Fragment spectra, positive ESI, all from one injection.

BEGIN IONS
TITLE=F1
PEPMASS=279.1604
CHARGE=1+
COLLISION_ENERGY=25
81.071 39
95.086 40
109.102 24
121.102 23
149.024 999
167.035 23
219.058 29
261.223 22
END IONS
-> Likely formula C16H22O4 ([M+H]+, ion C16H23O4+). Likely class: Benzene and substituted derivatives. Retention 19.4 min.
Chance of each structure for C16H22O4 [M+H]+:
Dibutyl phthalate, CCCCOC(=O)c1ccccc1C(=O)OCCCC, p=30%
Diisobutyl phthalate, CC(C)COC(=O)c1ccccc1C(=O)OCC(C)C, p=7%
MEHP, CCCCC(CC)COC(=O)c1ccccc1C(=O)O, p=5%
none of these, p=58%
Peaks:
149.024 C8H5O3+ loss of C8H18O
95.086 C7H11+ loss of C9H12O4

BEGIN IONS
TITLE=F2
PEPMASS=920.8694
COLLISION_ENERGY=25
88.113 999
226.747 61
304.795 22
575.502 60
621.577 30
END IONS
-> Best ion formula, uncertain: C58H114NO6+. Retention 19.4 min.

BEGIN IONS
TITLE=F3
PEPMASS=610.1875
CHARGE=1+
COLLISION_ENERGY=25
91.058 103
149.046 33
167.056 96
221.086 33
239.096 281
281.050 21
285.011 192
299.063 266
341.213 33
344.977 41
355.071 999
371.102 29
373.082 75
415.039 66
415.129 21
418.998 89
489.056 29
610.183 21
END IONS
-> Likely siloxane background ion. Retention 19.4 min.

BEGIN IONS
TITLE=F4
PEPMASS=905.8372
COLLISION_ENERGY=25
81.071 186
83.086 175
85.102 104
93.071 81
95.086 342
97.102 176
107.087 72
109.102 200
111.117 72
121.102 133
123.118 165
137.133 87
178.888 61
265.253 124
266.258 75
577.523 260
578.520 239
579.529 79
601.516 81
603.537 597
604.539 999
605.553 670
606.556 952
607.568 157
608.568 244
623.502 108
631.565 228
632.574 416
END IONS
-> Composition C57H110NO6+; not identified further. What was isolated is the M+1 isotope of that ion. Retention 19.4 min.

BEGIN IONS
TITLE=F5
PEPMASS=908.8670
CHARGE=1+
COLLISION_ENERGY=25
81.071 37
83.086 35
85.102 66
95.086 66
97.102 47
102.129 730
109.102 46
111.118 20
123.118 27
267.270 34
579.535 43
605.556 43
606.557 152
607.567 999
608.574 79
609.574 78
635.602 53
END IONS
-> Composition C57H114NO6+; not identified further. Retention 19.5 min.

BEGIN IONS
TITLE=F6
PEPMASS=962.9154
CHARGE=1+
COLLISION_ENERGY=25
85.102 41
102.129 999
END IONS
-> Best ion formula, uncertain: C61H120NO6+. Retention 19.5 min.
Peaks:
85.102 C6H13+

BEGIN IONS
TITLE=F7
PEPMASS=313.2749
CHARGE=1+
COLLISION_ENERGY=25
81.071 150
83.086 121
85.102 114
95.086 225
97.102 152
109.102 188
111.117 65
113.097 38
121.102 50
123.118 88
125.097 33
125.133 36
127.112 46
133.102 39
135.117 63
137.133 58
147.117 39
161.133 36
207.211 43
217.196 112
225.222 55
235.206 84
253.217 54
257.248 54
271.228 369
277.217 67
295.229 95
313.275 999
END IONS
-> Composition C19H37O3+; not identified further. Possibly formed in the source. Retention 19.5 min.
Peaks:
313.275 C19H37O3+ (precursor)
217.196 C16H25+ loss of C3H12O3
207.211 C15H27+ loss of C4H10O3
161.133 C12H17+ loss of C7H20O3
147.117 C11H15+ loss of C8H22O3
137.133 C10H17+ loss of C9H20O3
135.117 C10H15+ loss of C9H22O3
133.102 C10H13+ loss of C9H24O3
127.112 C8H15O+ loss of C11H22O2
125.133 C9H17+ loss of C10H20O3
125.097 C8H13O+ loss of C11H24O2
123.118 C9H15+ loss of C10H22O3
113.097 C7H13O+
111.117 C8H15+
109.102 C8H13+
97.102 C7H13+
95.086 C7H11+
85.102 C6H13+
83.086 C6H11+
81.071 C6H9+

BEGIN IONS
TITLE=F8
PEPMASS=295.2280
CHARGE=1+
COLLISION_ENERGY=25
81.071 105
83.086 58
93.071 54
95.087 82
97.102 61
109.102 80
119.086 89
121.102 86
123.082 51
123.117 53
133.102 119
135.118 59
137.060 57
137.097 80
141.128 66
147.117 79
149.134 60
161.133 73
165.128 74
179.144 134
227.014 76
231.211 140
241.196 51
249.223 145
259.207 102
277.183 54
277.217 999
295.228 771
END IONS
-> Likely formula C18H30O3 ([M+H]+, ion C18H31O3+). Retention 19.5 min.

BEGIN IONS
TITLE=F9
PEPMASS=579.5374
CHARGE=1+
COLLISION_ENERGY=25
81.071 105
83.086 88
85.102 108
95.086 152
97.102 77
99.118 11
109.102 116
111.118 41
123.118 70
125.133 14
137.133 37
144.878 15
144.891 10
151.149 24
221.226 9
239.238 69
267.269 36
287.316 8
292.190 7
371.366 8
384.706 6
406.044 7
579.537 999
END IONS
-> Likely formula C37H72O5 ([M+H-H2O]+, ion C37H71O4+). Retention 19.5 min.
Peaks:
579.537 C37H71O4+ (precursor)
151.149 C11H19+
137.133 C10H17+
125.133 C9H17+
123.118 C9H15+
111.118 C8H15+
109.102 C8H13+
99.118 C7H15+
97.102 C7H13+
95.086 C7H11+
85.102 C6H13+
83.086 C6H11+
81.071 C6H9+

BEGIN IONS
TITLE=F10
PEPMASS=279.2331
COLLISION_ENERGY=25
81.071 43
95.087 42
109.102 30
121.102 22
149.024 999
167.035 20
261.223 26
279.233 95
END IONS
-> Composition C18H31O2+; not identified further. Much of the strong signal is not assigned to this ion. The spectrum may be mixed. Retention 19.5 min.

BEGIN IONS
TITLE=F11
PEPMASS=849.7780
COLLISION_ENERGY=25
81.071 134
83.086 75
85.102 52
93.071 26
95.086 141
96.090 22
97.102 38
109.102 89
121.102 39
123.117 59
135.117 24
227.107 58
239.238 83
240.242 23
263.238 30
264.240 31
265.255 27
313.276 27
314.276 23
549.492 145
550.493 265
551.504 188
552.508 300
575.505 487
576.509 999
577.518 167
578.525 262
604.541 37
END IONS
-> Composition C53H102NO6+; not identified further. What was isolated is the M+1 isotope of that ion. Retention 19.5 min.

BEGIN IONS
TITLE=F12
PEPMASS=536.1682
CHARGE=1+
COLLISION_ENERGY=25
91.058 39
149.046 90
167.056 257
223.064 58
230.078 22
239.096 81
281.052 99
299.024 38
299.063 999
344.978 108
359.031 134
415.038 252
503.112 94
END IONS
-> Likely siloxane background ion. Retention 19.5 min.

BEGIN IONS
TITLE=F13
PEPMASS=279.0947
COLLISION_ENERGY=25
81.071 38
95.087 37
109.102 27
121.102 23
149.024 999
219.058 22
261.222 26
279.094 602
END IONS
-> Composition C18H16OP+; not identified further. This scan alone may not settle the call. Much of the strong signal is not assigned to this ion. The spectrum may be mixed. Retention 19.5 min.

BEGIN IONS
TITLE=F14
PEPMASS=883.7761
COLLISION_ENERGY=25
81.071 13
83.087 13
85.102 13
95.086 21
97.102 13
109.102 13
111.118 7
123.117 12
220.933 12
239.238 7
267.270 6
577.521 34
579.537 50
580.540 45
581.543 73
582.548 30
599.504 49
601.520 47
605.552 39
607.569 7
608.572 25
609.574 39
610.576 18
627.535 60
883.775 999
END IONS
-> Best ion formula, uncertain: C55H104NaO6+. Retention 19.5 min.
Peaks:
883.775 C55H104NaO6+ (precursor)
627.535 C39H72NaO4+
605.552 C37H74NaO4+
601.520 C37H70NaO4+
599.504 C37H68NaO4+
579.537 C35H72NaO4+
577.521 C35H70NaO4+
267.270 C18H35O+
239.238 C16H31O+
123.117 C9H15+
111.118 C8H15+
109.102 C8H13+
97.102 C7H13+
95.086 C7H11+
85.102 C6H13+
83.087 C6H11+
81.071 C6H9+

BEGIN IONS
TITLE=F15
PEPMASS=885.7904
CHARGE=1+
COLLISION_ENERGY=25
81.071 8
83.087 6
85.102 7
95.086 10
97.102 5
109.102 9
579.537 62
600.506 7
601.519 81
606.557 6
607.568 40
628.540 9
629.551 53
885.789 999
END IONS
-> Small ions: 109.102 C8H13+, 97.102 C7H13+, 95.086 C7H11+, 85.102 C6H13+, 83.087 C6H11+, 81.071 C6H9+. No confident formula. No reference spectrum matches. Retention 19.5 min.

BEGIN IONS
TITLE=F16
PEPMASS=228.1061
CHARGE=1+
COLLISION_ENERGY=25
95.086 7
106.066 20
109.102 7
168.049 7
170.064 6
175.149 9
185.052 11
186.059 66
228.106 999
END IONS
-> Neutral losses: C3H6 to 186.059. Small ions: 109.102 C8H13+, 106.066 C7H8N+, 95.086 C7H11+. No confident formula. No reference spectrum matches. Retention 19.5 min.

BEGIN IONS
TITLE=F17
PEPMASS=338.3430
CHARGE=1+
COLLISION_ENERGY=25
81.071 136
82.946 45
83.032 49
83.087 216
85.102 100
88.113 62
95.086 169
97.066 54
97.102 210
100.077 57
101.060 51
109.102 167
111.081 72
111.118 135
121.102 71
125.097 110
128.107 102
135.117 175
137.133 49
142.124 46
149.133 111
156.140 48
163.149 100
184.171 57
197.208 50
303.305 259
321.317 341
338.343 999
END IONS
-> Composition C22H44NO+; not identified further. Likely class: Fatty Acyls. Retention 19.5 min.
Peaks:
338.343 C22H44NO+ (precursor)
184.171 C11H22NO+ loss of C11H22
163.149 C12H19+ loss of C10H25NO
156.140 C9H18NO+ loss of C13H26
149.133 C11H17+ loss of C11H27NO
142.124 C8H16NO+ loss of C14H28
137.133 C10H17+
135.117 C10H15+
128.107 C7H14NO+
125.097 C8H13O+
111.118 C8H15+
111.081 C7H11O+
109.102 C8H13+
100.077 C5H10NO+
97.102 C7H13+
97.066 C6H9O+
95.086 C7H11+
88.113 C5H14N+
85.102 C6H13+
83.087 C6H11+
81.071 C6H9+

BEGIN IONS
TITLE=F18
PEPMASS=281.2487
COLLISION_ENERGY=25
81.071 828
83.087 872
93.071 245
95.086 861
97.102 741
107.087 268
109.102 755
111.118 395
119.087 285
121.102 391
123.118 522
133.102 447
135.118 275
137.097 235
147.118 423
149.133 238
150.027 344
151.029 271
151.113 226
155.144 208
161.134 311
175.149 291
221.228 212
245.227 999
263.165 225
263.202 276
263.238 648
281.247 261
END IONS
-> Composition C18H33O2+; not identified further. Retention 19.5 min.
Peaks:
281.247 C18H33O2+ (precursor)
263.238 C18H31O+ loss of H2O
221.228 C16H29+ loss of C2H4O2
155.144 C10H19O+ loss of C8H14O
151.113 C10H15O+ loss of C8H18O
149.133 C11H17+ loss of C7H16O2
147.118 C11H15+ loss of C7H18O2
137.097 C9H13O+ loss of C9H20O
135.118 C10H15+ loss of C8H18O2
133.102 C10H13+ loss of C8H20O2
123.118 C9H15+ loss of C9H18O2
119.087 C9H11+ loss of C9H22O2
111.118 C8H15+ loss of C10H18O2
109.102 C8H13+ loss of C10H20O2
107.087 C8H11+ loss of C10H22O2
97.102 C7H13+ loss of C11H20O2
95.086 C7H11+ loss of C11H22O2
93.071 C7H9+ loss of C11H24O2
83.087 C6H11+ loss of C12H22O2
81.071 C6H9+

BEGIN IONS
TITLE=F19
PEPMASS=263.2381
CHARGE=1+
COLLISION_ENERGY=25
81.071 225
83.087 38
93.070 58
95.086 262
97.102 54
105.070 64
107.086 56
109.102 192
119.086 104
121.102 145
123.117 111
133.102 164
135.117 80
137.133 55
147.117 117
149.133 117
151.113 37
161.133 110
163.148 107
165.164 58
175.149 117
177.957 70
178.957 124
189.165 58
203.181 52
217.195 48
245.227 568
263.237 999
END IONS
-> Neutral losses: H2O to 245.227. Tentative formulas, best first: C18H31O+, score 0.95. Under C18H31O+: fragment formulas: 245.227 C18H29+, 203.181 C15H23+, 189.165 C14H21+, 175.149 C13H19+, 151.113 C10H15O+, 149.133 C11H17+, 147.117 C11H15+, 137.133 C10H17+, 133.102 C10H13+, 123.117 C9H15+, 119.086 C9H11+, 109.102 C8H13+, 107.086 C8H11+, 105.070 C8H9+, 97.102 C7H13+, 95.086 C7H11+, 93.070 C7H9+, 83.087 C6H11+, 81.071 C6H9+. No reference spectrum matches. Retention 19.5 min.

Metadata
Organism or sample type: Mus musculus
Mass spectrometer: Thermo Q Exactive Plus Orbitrap
Run details: time: 16 weeks; treatment: high-fat diet; material: liver; method: positive mode, reversed phase C18; genotype: LBP overexpression knock-in (LBP KI/KI); chromatography: Reversed phase; ACQUITY UPLC CSH C18 (100 x 2.1mm,1.7um)
Data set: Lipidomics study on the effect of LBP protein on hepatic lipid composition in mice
